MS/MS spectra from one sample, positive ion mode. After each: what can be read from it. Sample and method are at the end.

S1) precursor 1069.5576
* 127.0393/9 (C6H7O3+)
* 141.0189/7 (C6H5O4+)
* 145.0501/29 (C6H9O4+)
* 217.1956/10 (C16H25+)
* 405.3521/23 (C30H45+)
* 406.3558/7
* 423.3624/100 (C30H47O+)
* 424.3663/32
* 567.4039/12
* 599.3940/8 (C36H55O7+)
Call: Likely Soyasaponin bg, CC1=C(O)C(=O)CC(OC2CC(C)(C)CC3C4=CCC5C6(C)CCC(OC7OC(C(=O)O)C(O)C(O)C7OC7OC(CO)C(O)C(O)C7OC7OC(C)C(O)C(O)C7O)C(C)(CO)C6CCC5(C)C4(C)CCC23C)O1 or a close isomer (C54H84O21, [M+H]+). (p = 0.72). RT = 5.7 min.
Candidates for C54H84O21 [M+H]+, with the chance of each: Soyasaponin bg, CC1=C(O)C(=O)CC(OC2CC(C)(C)CC3C4=CCC5C6(C)CCC(OC7OC(C(=O)O)C(O)C(O)C7OC7OC(CO)C(O)C(O)C7OC7OC(C)C(O)C(O)C7O)C(C)(CO)C6CCC5(C)C4(C)CCC23C)O1 (0.72) | something else (0.28)

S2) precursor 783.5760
* 309.2586/54 (C23H33+)
* 310.2616/14
* 337.2524/21 (C24H33O+)
* 355.2640/77 (C24H35O2+)
* 356.2668/22
* 357.2774/12
* 373.2745/100 (C24H37O3+)
* 374.2784/24
* 391.2847/36 (C24H39O4+)
* 392.2883/9
Call: Tentatively CC(CCC(=O)O)C1CCC2C3C(O)CC4CC(OC(=O)CCC(C)C5CCC6C7C(O)CC8CC(O)CCC8(C)C7CC(O)C56C)CCC4(C)C3CCC12C or a related isomer (C48H78O8, [M+H]+). A better scan would help confirm this. (p = 0.51). RT = 5.8 min.
Candidates for C48H78O8 [M+H]+, with the chance of each: CC(CCC(=O)O)C1CCC2C3C(O)CC4CC(OC(=O)CCC(C)C5CCC6C7C(O)CC8CC(O)CCC8(C)C7CC(O)C56C)CCC4(C)C3CCC12C (0.27) | CC(CCC(=O)OC1CCC2(C)C(C1)CC(O)C1C2CC(O)C2(C)C(C(C)CCC(=O)O)CCC12)C1CCC2C3CCC4CC(O)CCC4(C)C3CC(O)C12C (0.07) | CC(CCC(=O)OC1CCC2(C)C(C1)CC(O)C1C2CC(O)C2(C)C(C(C)CCC(=O)O)CCC12)C1CCC2C3C(O)CC4CC(O)CCC4(C)C3CCC12C (0.05) | something else (0.61)

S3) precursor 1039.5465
* 127.0396/6 (C6H7O3+)
* 145.0501/21 (C6H9O4+)
* 217.1959/8 (C16H25+)
* 405.3517/19 (C30H45+)
* 423.3625/100 (C30H47O+)
* 424.3658/30
* 441.3740/6 (C30H49O2+)
* 567.4062/12
* 581.3801/8
* 599.3906/6
Call: Likely 3-Rha(1-2)Ara(1-2)GluA-22-DDMP Soyasaponenol B (NMR), CC1=C(O)C(=O)CC(OC2CC(C)(C)CC3C4=CCC5C6(C)CCC(OC7OC(C(=O)O)C(O)C(O)C7OC7OCC(O)C(O)C7OC7OC(C)C(O)C(O)C7O)C(C)(CO)C6CCC5(C)C4(C)CCC23C)O1 or a close isomer (C53H82O20, [M+H]+). Likely class: Organooxygen compounds. (p = 0.80). RT = 5.8 min.
Candidates for C53H82O20 [M+H]+, with the chance of each: 3-Rha(1-2)Ara(1-2)GluA-22-DDMP Soyasaponenol B (NMR), CC1=C(O)C(=O)CC(OC2CC(C)(C)CC3C4=CCC5C6(C)CCC(OC7OC(C(=O)O)C(O)C(O)C7OC7OCC(O)C(O)C7OC7OC(C)C(O)C(O)C7O)C(C)(CO)C6CCC5(C)C4(C)CCC23C)O1 (0.80) | something else (0.20)

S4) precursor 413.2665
* 85.0286/22 (C4H5O2+)
* 95.0866/18 (C7H11+)
* 109.1013/17 (C8H13+)
* 121.1013/41 (C9H13+)
* 135.1172/32 (C10H15+)
* 144.1022/17
* 159.1173/18 (C12H15+)
* 191.1799/39 (C14H23+)
* 397.3103/33
* 413.2668/100 (C24H38NaO4+ (precursor))
Call: Tentatively 12-Ketolithocholic acid, CC(CCC(=O)O)C1CCC2C3CCC4CC(O)CCC4(C)C3CC(=O)C12C or a related isomer (C24H38O4, [M+Na]+). (p = 0.62). RT = 5.8 min.
Candidates for C24H38O4 [M+Na]+, with the chance of each: 12-Ketolithocholic acid, CC(CCC(=O)O)C1CCC2C3CCC4CC(O)CCC4(C)C3CC(=O)C12C (0.44) | CC(CCC(=O)O)C1CCC2C3CC(=O)C4CC(O)CCC4(C)C3CCC12C (0.06) | 3a,7k-chenodeoxy-cholic-acid, CC(CCC(=O)O)C1CCC2C3C(=O)CC4CC(O)CCC4(C)C3CCC12C (0.05) | 7beta-Hydroxy-12-oxo-5beta-cholan-24-oic Acid, CC(CCC(=O)O)C1CCC2C3C(O)CC4CCCCC4(C)C3CC(=O)C12C (0.04) | 3beta-Hydroxy-11-oxo-5beta-cholan-24-oic Acid, CC(CCC(=O)O)C1CCC2C3CCC4CC(O)CCC4(C)C3C(=O)CC12C (0.04) | something else (0.37)

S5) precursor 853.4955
* 109.0293/25 (C6H5O2+)
* 127.0394/62 (C6H7O3+)
* 169.0502/21 (C8H9O4+)
* 187.0606/100 (C8H11O5+)
* 188.0632/13
* 229.0712/20 (C10H13O6+)
* 247.0820/65 (C10H15O7+)
* 421.3515/16
* 439.3541/9
* 457.3656/14
Call: C45H73O15+; most likely C45H72O15 as [M+H]+. No structure assigned. (p = 0.90). RT = 5.8 min

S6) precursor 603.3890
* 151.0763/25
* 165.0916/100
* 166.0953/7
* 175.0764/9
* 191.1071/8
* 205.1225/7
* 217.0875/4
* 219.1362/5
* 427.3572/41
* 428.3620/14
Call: Mass differences fit C6H8O6 to 427.3572. Low-mass fragments fit 151.0763 C9H11O2+. RT = 5.9 min

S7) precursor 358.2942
* 107.0857/50 (C8H11+)
* 121.1015/61 (C9H13+)
* 133.1015/70 (C10H13+)
* 135.1172/82 (C10H15+)
* 147.1175/88 (C11H15+)
* 149.1328/56 (C11H17+)
* 161.1332/100 (C12H17+)
* 175.1487/52 (C13H19+)
* 201.1641/50
* 215.1796/58
Call: Tentative composition C20H40NO4+. Likely class: Fatty Acyls. A better scan would help confirm this. (p = 0.86). RT = 6.0 min

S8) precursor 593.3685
* 215.1437/15 (C15H19O+)
* 227.1436/16 (C16H19O+)
* 269.1902/18 (C19H25O+)
* 363.3055/10 (C27H39+)
* 381.3158/96 (C27H41O+)
* 382.3191/26
* 399.3264/100 (C27H43O2+)
* 400.3293/34
* 417.3354/35
* 418.3411/11
Call: C33H53O9+; most likely C33H52O9 as [M+H]+. No structure assigned. (p = 0.75). RT = 6.0 min

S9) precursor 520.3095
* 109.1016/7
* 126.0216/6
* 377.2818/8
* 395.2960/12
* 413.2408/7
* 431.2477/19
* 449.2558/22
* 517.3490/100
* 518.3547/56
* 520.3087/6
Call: Tentative composition C25H46NO10+. This spectrum alone may not be enough to confirm it. Much of the strong signal is not assigned to this ion. RT = 6.0 min

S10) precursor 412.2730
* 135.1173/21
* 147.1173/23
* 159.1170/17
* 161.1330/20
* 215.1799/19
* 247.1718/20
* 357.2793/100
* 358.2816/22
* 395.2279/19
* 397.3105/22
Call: Low-mass fragments fit 161.1330 C12H17+, 159.1170 C12H15+, 147.1173 C11H15+, 135.1173 C10H15+. RT = 6.1 min

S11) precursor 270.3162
* 156.1753/3 (C10H22N+)
* 158.1911/34 (C10H24N+)
* 159.1935/4
* 270.3162/100 (C18H40N+ (precursor))
Call: [M]+ of C18H40N, probably Dimethyldioctylammonium, CCCCCCCC[N+](C)(C)CCCCCCCC. Likely class: Organonitrogen compounds. (p = 0.83). RT = 6.2 min.
Candidates for C18H40N [M]+, with the chance of each: Dimethyldioctylammonium, CCCCCCCC[N+](C)(C)CCCCCCCC (0.83) | something else (0.17)

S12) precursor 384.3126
* 85.0293/100 (C4H5O2+)
* 145.1005/31
* 147.1178/24 (C11H15+)
* 159.1176/31 (C12H15+)
* 161.1338/26 (C12H17+)
* 253.1968/28 (C19H25+)
* 254.2046/22 (C19H26+•)
* 327.2512/24
* 365.3179/72
* 384.3116/71 (C22H42NO4+ (precursor))
Call: The ion is C22H42NO4+. Likely class: Fatty Acyls. A better scan would help confirm this. (p = 0.94). RT = 6.2 min

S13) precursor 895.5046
* 103.0384/11 (C4H7O3+)
* 109.0296/47 (C6H5O2+)
* 127.0383/39
* 169.0502/100 (C8H9O4+)
* 187.0641/17
* 229.0704/62 (C10H13O6+)
* 289.0927/49 (C12H17O8+)
* 421.3469/14 (C30H45O+)
* 439.3619/16
* 457.3657/12
Call: C47H75O16+; most likely C47H74O16 as [M+H]+. No structure assigned. Likely class: Prenol lipids. (p = 0.79). RT = 6.3 min

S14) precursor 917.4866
* 485.3229/10
* 486.3255/3
* 488.3186/3
* 491.2025/3 (C36H27O2+)
* 529.3118/3
* 917.4866/100 (C47H74NaO16+ (precursor))
Call: Tentative composition C47H74NaO16+. A better scan would help confirm this. (p = 0.74). RT = 6.3 min

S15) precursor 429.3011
* 133.1009/24 (C10H13+)
* 145.1019/37 (C11H13+)
* 147.1166/20 (C11H15+)
* 159.1178/35 (C12H15+)
* 173.1335/21 (C13H17+)
* 213.1635/23 (C16H21+)
* 255.2095/22
* 353.2485/25 (C24H33O2+ loss of C3H8O2)
* 411.3253/100
* 412.3306/40
Call: The ion is C27H41O4+. (p = 0.97). RT = 6.4 min

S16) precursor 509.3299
* 165.0920/73 (C10H13O2+)
* 166.0954/11
* 184.0751/4
* 205.1219/28
* 245.0479/100 (C10H13O5S+)
* 246.0532/18
* 247.0472/7
* 285.0791/29 (C13H17O5S+)
* 286.0838/5
* 337.2757/14 (C21H37O3+)
Call: C29H49O5S+; most likely C29H48O5S as [M+H]+. No structure assigned. (p = 0.87). RT = 6.6 min.
Candidates for C29H48O5S [M+H]+, with the chance of each: Cc1c(C)c2c(c(C)c1OS(=O)(=O)O)CCC(C)(C=CCC(C)CCCC(C)CCCC(C)C)O2 (in silico) (0.10) | something else (0.90)

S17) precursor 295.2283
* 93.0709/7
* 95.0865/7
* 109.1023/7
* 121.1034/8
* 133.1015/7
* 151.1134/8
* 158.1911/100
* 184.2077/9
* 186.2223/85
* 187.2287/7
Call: Tentative composition C18H31O3+. A better scan would help confirm this. Much of the strong signal is not assigned to this ion. RT = 6.8 min

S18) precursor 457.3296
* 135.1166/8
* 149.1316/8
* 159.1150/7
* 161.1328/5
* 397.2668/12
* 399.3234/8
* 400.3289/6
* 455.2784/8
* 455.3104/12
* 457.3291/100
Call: C27H46NaO4+; most likely C27H46O4 as [M+Na]+. No structure assigned. RT = 6.9 min

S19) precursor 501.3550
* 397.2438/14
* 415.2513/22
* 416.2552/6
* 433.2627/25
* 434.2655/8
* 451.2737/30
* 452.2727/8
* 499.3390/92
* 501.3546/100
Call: The ion is C29H50NaO5+. Another ion of the same compound would help confirm this. RT = 7.0 min

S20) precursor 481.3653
* 149.0978/9
* 163.1125/11 (C11H15O+)
* 165.0907/100 (C10H13O2+)
* 166.0946/11
* 177.0910/12 (C11H13O2+)
* 205.1222/12 (C13H17O2+)
* 219.1380/7 (C14H19O2+)
* 439.3159/13
* 443.3507/10 (C27H48NaO3+ loss of C3H2)
* 481.3615/11 (C30H50NaO3+ (precursor))
Call: C30H50NaO3+; most likely C30H50O3 as [M+Na]+. No structure assigned. A better scan would help confirm this. (p = 0.80). RT = 7.4 min

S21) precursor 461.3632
* 109.1028/7
* 149.0970/10 (C10H13O+)
* 151.0747/12
* 163.1128/11 (C11H15O+)
* 165.0910/100 (C10H13O2+)
* 166.0946/11
* 175.1154/7
* 177.0945/7
* 205.1237/9 (C13H17O2+)
* 219.1406/6
Call: Tentatively 13'-carboxy-alpha-tocopherol, Cc1c(C)c2c(c(C)c1O)CCC(C)(CCCC(C)CCCC(C)CCCC(C)C(=O)O)O2 or a related isomer (C29H48O4, [M+H]+). Likely class: Prenol lipids. A better scan would help confirm this. (p = 0.51). RT = 7.4 min.
Candidates for C29H48O4 [M+H]+, with the chance of each: 13'-carboxy-alpha-tocopherol, Cc1c(C)c2c(c(C)c1O)CCC(C)(CCCC(C)CCCC(C)CCCC(C)C(=O)O)O2 (0.33) | CCCC(Oc1c(C)c(C)c2c(c1C)CCC(C)(CCCC(C)CCCC(C)C)O2)C(=O)O (0.03) | Cc1c(C)c2c(c(C)c1O)CCC(C)(CCCC(C)CCCC(CCCC(C)C)C(=O)O)O2 (in silico) (0.03) | something else (0.61)

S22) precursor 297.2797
* 81.0709/41 (C6H9+)
* 83.0860/53 (C6H11+)
* 93.0702/58 (C7H9+)
* 95.0858/61 (C7H11+)
* 97.1017/43 (C7H13+)
* 107.0861/55 (C8H11+)
* 109.1018/41 (C8H13+)
* 121.1015/77 (C9H13+)
* 135.1172/100 (C10H15+)
* 149.1330/46 (C11H17+)
Call: C19H37O2+; most likely C19H36O2 as [M+H]+. No structure assigned. Likely class: Fatty Acyls. (p = 0.83). RT = 8.2 min

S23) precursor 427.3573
* 137.0975/9
* 149.0975/19 (C10H13O+)
* 163.1121/10 (C11H15O+)
* 165.0915/100 (C10H13O2+)
* 166.0953/16
* 177.0903/19
* 191.1051/10
* 203.1066/12 (C13H15O2+)
* 205.1220/14 (C13H17O2+)
* 219.1414/9
Call: C29H47O2+; most likely C29H46O2 as [M+H]+. No structure assigned. Likely class: Prenol lipids. A better scan would help confirm this. (p = 0.70). RT = 8.3 min.
Candidates for C29H46O2 [M+H]+, with the chance of each: CC(C)=CCCC(C)=CCCC(C)CCCC1(C)CCc2c(C)c(O)c(C)c(C)c2O1 (0.30) | CC(C)=CCCC(C)=CCCC(C)=CCCC(C)CCc1c(C)c(O)c(C)c(C)c1O (0.05) | something else (0.65)

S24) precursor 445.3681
* 163.1142/10
* 165.0919/100 (C10H13O2+)
* 166.0953/14
* 177.0903/14
* 189.0908/8 (C12H13O2+)
* 191.1066/14 (C12H15O2+)
* 203.1080/15 (C13H15O2+)
* 205.1228/22 (C13H17O2+)
* 231.1417/8
* 427.3616/12
Call: The ion is C29H49O3+. Likely class: Prenol lipids. A better scan would help confirm this. (p = 0.98). RT = 8.3 min.
Candidates for C29H48O3 [M+H]+, with the chance of each: Cc1c(C)c2c(c(C)c1O)CC(=O)C(C)(CCCC(C)CCCC(C)CCCC(C)C)O2 (0.08) | Cc1c(C)c2c(c(C)c1O)CCC(C)(CCCC(C)CCCC(C)CCCC1(C)CO1)O2 (in silico) (0.06) | Cc1c(C)c2c(c(C)c1O)CCC(C)(CCCC(C)CCCC(C)CCC1OC1(C)C)O2 (in silico) (0.03) | something else (0.83)

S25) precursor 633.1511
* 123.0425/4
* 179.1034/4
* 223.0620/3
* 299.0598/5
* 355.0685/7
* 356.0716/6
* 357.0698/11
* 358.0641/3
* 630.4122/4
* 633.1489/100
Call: Reads as siloxane background ion. (p = 0.95). RT = 9.1 min

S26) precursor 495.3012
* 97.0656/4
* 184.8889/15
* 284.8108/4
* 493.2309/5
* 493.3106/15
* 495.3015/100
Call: Tentative composition C33H39N2O2+. A better scan would help confirm this. RT = 9.3 min

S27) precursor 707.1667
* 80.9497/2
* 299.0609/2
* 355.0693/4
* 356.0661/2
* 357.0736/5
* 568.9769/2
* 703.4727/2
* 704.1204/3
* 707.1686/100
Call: Reads as siloxane background ion. A better scan would help confirm this. (p = 0.93). RT = 9.6 min

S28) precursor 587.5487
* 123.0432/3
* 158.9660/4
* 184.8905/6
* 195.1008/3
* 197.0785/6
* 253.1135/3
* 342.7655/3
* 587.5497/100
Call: Reads as inorganic or metal-containing ion. A better scan would help confirm this. (p = 0.77). RT = 9.8 min

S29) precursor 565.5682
* 281.2979/17
* 282.2805/77 (C18H36NO+)
* 283.2827/25
* 299.3049/21
* 309.3253/16
* 310.3119/100 (C20H40NO+)
* 311.3141/20
* 327.3384/20 (C20H43N2O+)
* 328.3422/5
* 565.5659/6 (C36H73N2O2+ (precursor))
Call: Tentative composition C36H73N2O2+. This spectrum alone may not be enough to confirm it. (p = 0.78). RT = 9.9 min.
Candidates for C36H72N2O2 [M+H]+, with the chance of each: N-[2-(hexadecanoylamino)ethyl]octadecanamide, CCCCCCCCCCCCCCCCCC(=O)NCCNC(=O)CCCCCCCCCCCCCCC (0.11) | CCCCCCCCCCCCCCCC(=O)NCCN(CC)C(=O)CCCCCCCCCCCCCCC (in silico) (0.05) | something else (0.84)

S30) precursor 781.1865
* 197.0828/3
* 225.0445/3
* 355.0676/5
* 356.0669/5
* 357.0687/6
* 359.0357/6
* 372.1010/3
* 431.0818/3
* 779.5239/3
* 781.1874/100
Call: Reads as siloxane background ion. A better scan would help confirm this. (p = 0.93). RT = 10.0 min

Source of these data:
Source: Acinonyx jubatus
MS platform: maXis
Run details: material: feces; method: C18 positive ESI maXis; time: DAY 18; health: healthy
Title: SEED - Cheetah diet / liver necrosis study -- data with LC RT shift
